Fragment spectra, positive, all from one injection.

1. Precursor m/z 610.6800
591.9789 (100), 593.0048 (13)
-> Likely inorganic or metal-containing ion. This scan alone may not settle the call. (p = 0.66). Eluted at 71.4 min.

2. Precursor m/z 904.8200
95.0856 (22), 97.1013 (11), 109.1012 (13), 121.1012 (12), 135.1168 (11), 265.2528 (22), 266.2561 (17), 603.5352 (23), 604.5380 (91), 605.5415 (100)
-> Tentative composition C57H108NO6+. What was isolated is the M+2 isotope of that ion. (p = 0.71). Eluted at 71.4 min.

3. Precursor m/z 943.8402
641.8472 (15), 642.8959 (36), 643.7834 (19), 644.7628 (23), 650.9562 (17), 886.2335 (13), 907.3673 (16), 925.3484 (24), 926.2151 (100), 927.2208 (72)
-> Tentative composition C59H111N2O6+. This ion alone may not settle the call. Some main peaks are unassigned, so the spectrum may be mixed. Eluted at 71.5 min.

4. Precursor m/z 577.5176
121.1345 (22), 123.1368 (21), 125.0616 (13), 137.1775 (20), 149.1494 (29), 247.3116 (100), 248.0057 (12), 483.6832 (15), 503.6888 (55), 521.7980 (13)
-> Composition C37H69O4+; not identified further. This scan alone may not settle the call. Eluted at 71.5 min.

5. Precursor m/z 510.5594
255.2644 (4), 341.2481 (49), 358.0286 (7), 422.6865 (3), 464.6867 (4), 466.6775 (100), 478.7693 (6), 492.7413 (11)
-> Composition C34H72NO+; not identified further. This scan alone may not settle the call. Eluted at 71.5 min.

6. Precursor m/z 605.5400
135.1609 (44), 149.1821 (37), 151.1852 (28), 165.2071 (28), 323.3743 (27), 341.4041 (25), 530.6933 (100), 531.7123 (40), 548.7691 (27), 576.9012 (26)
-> Tentative composition C39H71O4+. What was isolated is the M+2 isotope of that ion. Eluted at 71.6 min.

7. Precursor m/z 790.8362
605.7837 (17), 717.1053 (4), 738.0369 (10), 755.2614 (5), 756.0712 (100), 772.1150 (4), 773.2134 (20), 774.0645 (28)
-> Tentative composition C53H108NO2+. This scan alone may not settle the call. Some main peaks are unassigned, so the spectrum may be mixed. Eluted at 71.7 min.

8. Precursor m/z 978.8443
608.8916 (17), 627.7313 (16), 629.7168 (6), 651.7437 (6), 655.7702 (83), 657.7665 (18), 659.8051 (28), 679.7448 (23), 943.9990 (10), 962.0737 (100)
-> Tentative composition C63H112NO6+. Eluted at 71.7 min.

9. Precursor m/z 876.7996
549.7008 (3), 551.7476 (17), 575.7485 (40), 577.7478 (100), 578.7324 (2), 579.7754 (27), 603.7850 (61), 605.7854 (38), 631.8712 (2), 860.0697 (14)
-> Tentative composition C55H106NO6+. Eluted at 71.7 min.

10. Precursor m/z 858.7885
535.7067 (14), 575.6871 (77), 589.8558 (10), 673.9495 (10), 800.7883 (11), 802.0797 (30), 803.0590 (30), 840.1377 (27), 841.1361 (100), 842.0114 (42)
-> Tentative composition C55H104NO5+. This scan alone may not settle the call. Eluted at 71.7 min.

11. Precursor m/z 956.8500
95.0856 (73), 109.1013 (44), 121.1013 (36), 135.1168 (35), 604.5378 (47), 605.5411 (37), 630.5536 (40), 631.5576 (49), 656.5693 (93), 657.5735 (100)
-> Tentative composition C61H112NO6+. What was isolated is the M+2 isotope of that ion. (p = 0.64). Eluted at 71.7 min.

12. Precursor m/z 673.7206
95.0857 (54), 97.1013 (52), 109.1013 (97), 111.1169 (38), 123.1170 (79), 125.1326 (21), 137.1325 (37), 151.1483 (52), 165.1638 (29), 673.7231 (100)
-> Formula candidates: C47H93O+ 0.51. The first would be C47H92O as [M+H]+. Under C47H93O+: main product ions: 165.1638 C12H21+, 151.1483 C11H19+, 137.1325 C10H17+, 125.1326 C9H17+, 123.1170 C9H15+, 111.1169 C8H15+, 109.1013 C8H13+, 97.1013 C7H13+, 95.0857 C7H11+. Eluted at 71.7 min.

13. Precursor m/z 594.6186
254.2844 (3), 268.3003 (3), 282.3160 (8, C19H40N+), 296.3315 (6, C20H42N+), 310.3471 (7, C21H44N+), 324.3628 (6, C22H46N+), 338.3785 (4), 352.3939 (3), 548.6133 (100, C38H78N+ (loss of CH2O2))
-> Tentative composition C39H80NO2+. Likely class: Carboxylic acids and derivatives. (p = 0.57). Eluted at 71.7 min.

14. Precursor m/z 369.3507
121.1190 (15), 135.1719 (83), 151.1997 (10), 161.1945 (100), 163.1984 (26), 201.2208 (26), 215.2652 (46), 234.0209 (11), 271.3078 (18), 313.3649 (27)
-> Composition C27H45+; not identified further. This scan alone may not settle the call. Some main peaks are unassigned, so the spectrum may be mixed. Eluted at 71.8 min.

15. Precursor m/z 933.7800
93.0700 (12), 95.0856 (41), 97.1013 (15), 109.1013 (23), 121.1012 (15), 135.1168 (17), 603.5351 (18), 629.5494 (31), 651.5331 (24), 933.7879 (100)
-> Small ions: 135.1168 C10H15+, 121.1012 C9H13+, 109.1013 C8H13+, 97.1013 C7H13+, 95.0856 C7H11+, 93.0700 C7H9+. Eluted at 71.8 min.

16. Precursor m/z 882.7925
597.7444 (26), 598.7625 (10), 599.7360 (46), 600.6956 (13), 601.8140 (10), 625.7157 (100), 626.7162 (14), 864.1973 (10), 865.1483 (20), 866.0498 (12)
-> Tentative composition C57H104NO5+. This scan alone may not settle the call. Eluted at 71.8 min.

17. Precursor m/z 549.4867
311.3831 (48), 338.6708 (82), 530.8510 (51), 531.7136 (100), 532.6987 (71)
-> Composition C35H65O4+; not identified further. This scan alone may not settle the call. Eluted at 71.8 min.

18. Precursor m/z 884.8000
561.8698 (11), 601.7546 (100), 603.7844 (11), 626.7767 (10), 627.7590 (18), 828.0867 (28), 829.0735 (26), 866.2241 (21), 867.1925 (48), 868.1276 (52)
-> Tentative composition C57H106NO5+. This scan alone may not settle the call. Eluted at 71.8 min.

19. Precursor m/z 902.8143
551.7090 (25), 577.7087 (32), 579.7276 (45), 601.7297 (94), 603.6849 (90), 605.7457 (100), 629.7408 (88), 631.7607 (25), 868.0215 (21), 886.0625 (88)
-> Composition C57H108NO6+; not identified further. Eluted at 71.8 min.

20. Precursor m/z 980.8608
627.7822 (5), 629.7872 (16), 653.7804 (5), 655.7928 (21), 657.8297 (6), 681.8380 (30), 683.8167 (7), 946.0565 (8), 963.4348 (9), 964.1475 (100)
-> Tentative composition C63H114NO6+. This scan alone may not settle the call. Some main peaks are unassigned, so the spectrum may be mixed. Eluted at 71.9 min.

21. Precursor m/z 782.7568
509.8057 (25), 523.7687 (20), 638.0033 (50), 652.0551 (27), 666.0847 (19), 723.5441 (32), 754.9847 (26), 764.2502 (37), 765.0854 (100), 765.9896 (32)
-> Tentative composition C49H100NO5+. This scan alone may not settle the call. Eluted at 71.9 min.

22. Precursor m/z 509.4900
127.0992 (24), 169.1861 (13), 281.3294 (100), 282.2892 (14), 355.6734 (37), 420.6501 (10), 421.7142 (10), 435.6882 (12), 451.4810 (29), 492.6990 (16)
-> Tentative composition C33H65O3+. This scan alone may not settle the call. Eluted at 71.9 min.

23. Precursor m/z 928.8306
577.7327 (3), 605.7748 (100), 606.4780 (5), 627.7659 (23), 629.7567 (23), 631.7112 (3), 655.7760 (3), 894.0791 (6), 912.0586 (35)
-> Tentative composition C59H110NO6+. Eluted at 72.0 min.

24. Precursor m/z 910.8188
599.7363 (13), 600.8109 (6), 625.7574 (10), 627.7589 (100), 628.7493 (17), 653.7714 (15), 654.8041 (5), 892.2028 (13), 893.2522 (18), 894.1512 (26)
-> Tentative composition C59H108NO5+. This scan alone may not settle the call. Eluted at 72.0 min.

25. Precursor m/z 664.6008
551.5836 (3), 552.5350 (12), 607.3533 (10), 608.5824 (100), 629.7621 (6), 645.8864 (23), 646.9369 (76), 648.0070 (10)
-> Likely inorganic or metal-containing ion. (p = 0.80). Eluted at 72.1 min.

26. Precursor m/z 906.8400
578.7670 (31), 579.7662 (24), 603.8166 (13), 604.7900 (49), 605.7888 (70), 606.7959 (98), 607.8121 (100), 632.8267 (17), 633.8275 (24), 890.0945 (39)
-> Tentative composition C57H112NO6+. This scan alone may not settle the call. Eluted at 72.1 min.

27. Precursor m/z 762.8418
296.3315 (1, C20H42N+), 492.5518 (1, C34H70N+), 506.5667 (12, C35H72N+), 507.5697 (5), 510.5623 (1, C34H72NO+), 534.5985 (6, C37H76N+), 535.6012 (2), 744.8339 (5, C52H106N+ (loss of H2O)), 745.8367 (3), 762.8436 (100, C52H108NO+ precursor)
-> [M]+ of C52H108NO; a weak lead is hexadecyl-hydroxy-dioctadecylazanium, CCCCCCCCCCCCCCCCCC[N+](O)(CCCCCCCCCCCCCCCC)CCCCCCCCCCCCCCCCCC or something close to it. (p = 0.69). Eluted at 72.1 min.
Chance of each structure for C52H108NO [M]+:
- hexadecyl-hydroxy-dioctadecylazanium, CCCCCCCCCCCCCCCCCC[N+](O)(CCCCCCCCCCCCCCCC)CCCCCCCCCCCCCCCCCC 0.69
- something else 0.31

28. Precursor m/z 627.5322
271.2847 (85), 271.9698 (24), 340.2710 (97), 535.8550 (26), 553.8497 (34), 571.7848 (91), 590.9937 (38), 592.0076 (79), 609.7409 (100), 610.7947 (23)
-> Composition C41H71O4+; not identified further. This scan alone may not settle the call. Eluted at 72.3 min.

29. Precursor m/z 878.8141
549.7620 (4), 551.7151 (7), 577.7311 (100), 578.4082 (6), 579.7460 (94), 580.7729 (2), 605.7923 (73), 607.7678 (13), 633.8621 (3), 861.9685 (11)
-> Tentative composition C55H108NO6+. Eluted at 72.3 min.

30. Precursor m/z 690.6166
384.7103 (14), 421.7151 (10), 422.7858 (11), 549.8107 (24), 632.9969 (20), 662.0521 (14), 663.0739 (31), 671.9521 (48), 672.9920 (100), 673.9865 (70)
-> Tentative composition C47H80NO2+. This scan alone may not settle the call. Eluted at 72.3 min.

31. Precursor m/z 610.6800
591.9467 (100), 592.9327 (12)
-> Likely inorganic or metal-containing ion. This scan alone may not settle the call. (p = 0.78). Eluted at 72.4 min.

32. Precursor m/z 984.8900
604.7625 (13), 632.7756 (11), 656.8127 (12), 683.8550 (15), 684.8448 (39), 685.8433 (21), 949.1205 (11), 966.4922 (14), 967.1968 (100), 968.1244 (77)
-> Tentative composition C63H118NO6+. Some main peaks are unassigned, so the spectrum may be mixed. Eluted at 72.4 min.

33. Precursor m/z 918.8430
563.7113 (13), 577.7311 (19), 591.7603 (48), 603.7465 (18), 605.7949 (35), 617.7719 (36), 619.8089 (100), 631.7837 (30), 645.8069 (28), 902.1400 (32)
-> Tentative composition C58H112NO6+. This scan alone may not settle the call. Eluted at 72.4 min.

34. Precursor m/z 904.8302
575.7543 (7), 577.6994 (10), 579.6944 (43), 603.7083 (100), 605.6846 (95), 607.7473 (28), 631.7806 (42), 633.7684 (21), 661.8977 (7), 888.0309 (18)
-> Tentative composition C57H110NO6+. Eluted at 72.4 min.

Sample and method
Species: Homo sapiens
Acquired on: LTQ Orbitrap Velos
Study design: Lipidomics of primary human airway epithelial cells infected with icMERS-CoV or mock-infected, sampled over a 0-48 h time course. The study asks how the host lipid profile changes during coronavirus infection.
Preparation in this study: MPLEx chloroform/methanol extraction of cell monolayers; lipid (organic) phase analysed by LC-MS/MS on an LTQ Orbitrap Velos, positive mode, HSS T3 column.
Time: 24 h
Material: primary human airway epithelial cells
Treatment: mock infection
Method: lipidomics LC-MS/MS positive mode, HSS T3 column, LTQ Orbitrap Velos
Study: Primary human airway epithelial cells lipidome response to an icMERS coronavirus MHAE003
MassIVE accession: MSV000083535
